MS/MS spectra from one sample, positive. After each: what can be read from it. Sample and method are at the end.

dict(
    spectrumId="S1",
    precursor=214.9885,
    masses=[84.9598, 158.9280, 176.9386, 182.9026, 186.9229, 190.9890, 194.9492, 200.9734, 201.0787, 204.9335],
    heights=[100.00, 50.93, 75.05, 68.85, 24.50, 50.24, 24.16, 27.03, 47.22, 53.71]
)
Likely inorganic or metal-containing ion. Retention 100 s.

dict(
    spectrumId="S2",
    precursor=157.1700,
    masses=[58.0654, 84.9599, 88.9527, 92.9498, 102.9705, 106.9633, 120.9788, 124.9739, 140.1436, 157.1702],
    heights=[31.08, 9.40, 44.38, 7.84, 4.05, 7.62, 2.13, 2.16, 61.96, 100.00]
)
Tentatively 4-Amino-2,2,6,6-tetramethylpyridine, CC1(C)CC(N)CC(C)(C)N1 (C9H20N2, [M+H]+). Retention 100 s.
Structure candidates for C9H20N2 [M+H]+, most likely first: 0.59 4-Amino-2,2,6,6-tetramethylpyridine, CC1(C)CC(N)CC(C)(C)N1; 0.41 other
Peaks: m/z 157.1702 C9H21N2+ precursor; m/z 140.1436 C9H18N+ loss of NH3; m/z 58.0654 C3H8N+ loss of C6H13N

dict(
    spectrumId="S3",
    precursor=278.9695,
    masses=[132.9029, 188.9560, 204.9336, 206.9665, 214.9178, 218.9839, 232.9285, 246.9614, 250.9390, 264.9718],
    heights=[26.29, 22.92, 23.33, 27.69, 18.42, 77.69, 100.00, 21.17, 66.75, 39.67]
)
Likely inorganic or metal-containing ion. Retention 100 s.

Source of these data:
Acquired on: Q Exactive HF
Preparation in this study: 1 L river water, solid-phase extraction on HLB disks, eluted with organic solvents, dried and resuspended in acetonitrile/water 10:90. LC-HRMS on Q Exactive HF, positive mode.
Setting: river, Luxembourg monitoring
Method: LC-HRMS Q Exactive HF, positive mode
Extract: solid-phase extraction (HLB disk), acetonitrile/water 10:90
Material: river surface water
Data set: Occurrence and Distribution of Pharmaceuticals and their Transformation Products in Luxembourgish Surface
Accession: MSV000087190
